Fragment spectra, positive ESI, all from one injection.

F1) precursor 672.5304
71.088 <7>, 86.096 <11>, 89.061 <20> = C4H9O2+
177.110 <6>, 255.081 <3>, 348.225 <6>
441.277 <6>, 471.270 <11>, 532.340 <4>
613.341 <5>, 655.413 <6>, 655.503 <38> = C34H71O11+ (loss of NH3)
672.525 <100> = C34H74NO11+ (precursor)
Result: Tentative composition C34H74NO11+. This scan alone may not settle the call. RT = 3.8 min

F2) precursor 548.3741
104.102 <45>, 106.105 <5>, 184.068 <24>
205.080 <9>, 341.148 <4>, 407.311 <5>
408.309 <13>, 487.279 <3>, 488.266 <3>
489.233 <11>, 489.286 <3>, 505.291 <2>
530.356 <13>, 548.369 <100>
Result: Ion formula C28H55NO7P+; adduct and structure open. RT = 3.8 min

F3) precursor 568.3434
60.080 <18> = C3H10N+, 86.094 <15>, 104.107 <100> = C5H14NO+
135.080 <15> = C9H11O+, 146.981 <18> = C2H5NaO4P+, 184.071 <70>
344.217 <16>, 363.290 <17> = C23H39O3+, 486.252 <5>
509.263 <89> = C25H43NaO7P+ (loss of C3H9N), 510.266 <10>, 511.273 <3>
568.341 <30> = C28H52NNaO7P+ (precursor)
Result: C28H52NNaO7P+; most likely C28H52NO7P as [M+Na]+. No structure assigned. Class: Glycerophospholipids. RT = 3.5 min

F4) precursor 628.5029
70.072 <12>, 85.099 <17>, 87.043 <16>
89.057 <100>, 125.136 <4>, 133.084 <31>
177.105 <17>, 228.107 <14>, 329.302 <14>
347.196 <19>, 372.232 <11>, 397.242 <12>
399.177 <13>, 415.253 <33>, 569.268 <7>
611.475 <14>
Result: Tentative composition C32H70NO10+. Much of the strong signal is not assigned to this ion. RT = 3.9 min

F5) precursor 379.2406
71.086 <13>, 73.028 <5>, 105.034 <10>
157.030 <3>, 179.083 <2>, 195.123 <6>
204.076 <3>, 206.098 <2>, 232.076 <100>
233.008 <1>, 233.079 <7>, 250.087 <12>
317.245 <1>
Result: Ion formula C24H31N2O2+; adduct and structure open. Another ion of the same compound would help confirm this. Much of the strong signal is not assigned to this ion. RT = 3.6 min

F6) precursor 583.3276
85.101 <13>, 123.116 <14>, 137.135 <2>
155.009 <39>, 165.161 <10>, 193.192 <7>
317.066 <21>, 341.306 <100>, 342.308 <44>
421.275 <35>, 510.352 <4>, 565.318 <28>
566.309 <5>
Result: Tentative composition C27H52O11P+. This scan alone may not settle the call. RT = 3.6 min

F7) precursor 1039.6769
104.106 <10> = C5H14NO+, 339.287 <4> = C21H39O3+, 518.322 <32> = C26H49NO7P+
519.303 <4>, 544.340 <16>, 545.341 <2>
553.378 <3>, 1013.674 <2>, 1039.671 <100> = C52H101N2O14P2+ (precursor)
Result: Tentatively the lipid LPC 18:2 (C26H50NO7P, [2M+H]+). Another ion of the same compound would help confirm this. RT = 3.6 min

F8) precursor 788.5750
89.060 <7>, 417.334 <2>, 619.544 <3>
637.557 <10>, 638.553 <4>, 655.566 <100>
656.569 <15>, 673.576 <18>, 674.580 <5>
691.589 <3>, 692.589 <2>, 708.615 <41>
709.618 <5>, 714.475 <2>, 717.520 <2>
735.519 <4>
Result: Precursor loses SO3 to 708.615. Low-mass fragments fit 89.060 C4H9O2+. Formula: undetermined. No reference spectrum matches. RT = 4.3 min

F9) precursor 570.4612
89.058 <10>, 99.117 <16> = C7H15+, 104.107 <4>
133.086 <16> = C6H13O3+, 142.945 <10>, 163.149 <3>
177.111 <18> = C8H17O4+, 184.072 <27> = C9H12O4+•, 185.069 <4>
274.137 <5>, 283.176 <2>, 317.165 <6>
345.240 <4>, 371.227 <98> = C16H35O9+ (loss of C13H29N), 372.230 <6>
387.293 <1>, 441.272 <9>, 483.255 <3>
488.155 <4>, 489.192 <3>, 497.332 <10>
552.344 <5>, 553.428 <11> = C29H61O9+ (loss of NH3), 570.457 <100> = C29H64NO9+ (precursor)
Result: C29H64NO9+; most likely C29H60O9 as [M+NH4]+. No structure assigned. Class: Organooxygen compounds. This scan alone may not settle the call. RT = 3.6 min.
Possible structures for C29H60O9 [M+NH4]+ (probability): 21% CCCCCCCCCCCC(C)OCCOCCOCCOCCOCCOCCOCCOCCO; 11% CCCCCCCCCCCCCOCCOCCOCCOCCOCCOCCOCCOCCO; 3% CCCCCCCCCCC(CC)OCCOCCOCCOCCOCCOCCOCCOCCO (in silico); 3% CCCCCCC(CCCCCC)OCCOCCOCCOCCOCCOCCOCCOCCO (in silico); 62% something else

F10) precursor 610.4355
151.075 <100> = C9H11O2+, 152.076 <7>, 163.075 <7> = C10H11O2+
221.084 <16> = C15H11NO+•, 341.021 <9>, 417.372 <47> = C28H49O2+ (loss of C6H11NO6)
539.370 <13> = C34H51O5+ (loss of H9NO3)
Result: Tentative composition C34H60NO8+. Class: Prenol lipids. RT = 4.4 min

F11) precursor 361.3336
71.086 <22> = C5H11+, 85.100 <8> = C6H13+, 89.059 <5>
91.054 <100> = C7H7+, 92.057 <49>, 105.070 <6> = C8H9+
268.300 <31>, 269.300 <19>, 270.304 <3>
286.312 <6>
Result: C21H45O4+; most likely C21H44O4 as [M+H]+. No structure assigned. This scan alone may not settle the call. RT = 4.4 min.
Possible structures for C21H44O4 [M+H]+ (probability): 24% 2-[2-(2-pentadecoxyethoxy)ethoxy]ethanol, CCCCCCCCCCCCCCCOCCOCCOCCO; 76% something else

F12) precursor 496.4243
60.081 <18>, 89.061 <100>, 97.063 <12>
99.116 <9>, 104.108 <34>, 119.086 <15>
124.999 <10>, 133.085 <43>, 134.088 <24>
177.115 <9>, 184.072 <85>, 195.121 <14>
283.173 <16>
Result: Low-mass fragments fit 119.086 C9H11+, 104.108 C5H14NO+, 99.116 C7H15+, 60.081 C3H10N+. Formula: undetermined. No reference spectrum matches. RT = 3.9 min

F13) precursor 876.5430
137.096 <9> = C9H13O+, 184.075 <100> = C12H10NO+, 391.211 <7>
577.517 <3>, 844.510 <6> = C47H75NO10P+ (loss of CH4O), 858.461 <7>
876.535 <78> = C48H79NO11P+ (precursor)
Result: Tentatively CCC=CCC(O)C=CC=CC=CC(O)CC=CCC=CCCC(=O)OCC(COP(=O)([O-])OCC[N+](C)(C)C)OC(=O)CCCCCCCCc1oc(CCC)c(C)c1C or a related isomer (C48H78NO11P, [M+H]+). RT = 3.9 min.
Possible structures for C48H78NO11P [M+H]+ (probability): 20% CCC=CCC(O)C=CC=CC=CC(O)CC=CCC=CCCC(=O)OCC(COP(=O)([O-])OCC[N+](C)(C)C)OC(=O)CCCCCCCCc1oc(CCC)c(C)c1C; 10% CCC=CCC(O)C=CC=CCC=CC=CC(O)C=CCCCC(=O)OC(COC(=O)CCCCCCCCc1oc(CCC)c(C)c1C)COP(=O)([O-])OCC[N+](C)(C)C; 5% CCC=CCC(O)C=CC=CCC=CC=CC(O)C=CCCCC(=O)OCC(COP(=O)([O-])OCC[N+](C)(C)C)OC(=O)CCCCCCCCc1oc(CCC)c(C)c1C; 65% something else

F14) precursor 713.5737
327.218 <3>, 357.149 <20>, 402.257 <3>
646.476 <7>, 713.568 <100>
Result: Tentative composition C43H78NaO6+. Another ion of the same compound would help confirm this. RT = 4.4 min

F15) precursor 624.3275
104.108 <5> = C5H14NO+, 439.224 <3>, 461.204 <36> = C23H35NaO6P+ (loss of C7H17NO3)
482.909 <2>, 483.246 <11> = C23H41NaO7P+ (loss of C7H11NO2), 542.323 <100>
542.388 <2>, 543.323 <13>, 550.289 <4>
564.298 <8>, 624.329 <6> = C30H52NNaO9P+ (precursor)
Result: Tentatively the lipid PC 22:4;O (C30H52NO9P, [M+Na]+). RT = 3.4 min

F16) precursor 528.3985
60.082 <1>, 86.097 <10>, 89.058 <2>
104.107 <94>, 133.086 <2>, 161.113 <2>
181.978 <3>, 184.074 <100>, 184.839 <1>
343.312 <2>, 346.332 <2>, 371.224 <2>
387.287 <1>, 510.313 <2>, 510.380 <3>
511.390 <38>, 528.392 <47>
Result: Low-mass fragments fit 104.107 C5H14NO+, 86.097 C5H12N+. Formula: undetermined. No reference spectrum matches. RT = 3.7 min

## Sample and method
MS platform: 6560 Q-TOF LC/MS
Study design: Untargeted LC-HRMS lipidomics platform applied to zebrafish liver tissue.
Run type: pooled QC
Project: Lipidomics of zebrafish liver tissues
MassIVE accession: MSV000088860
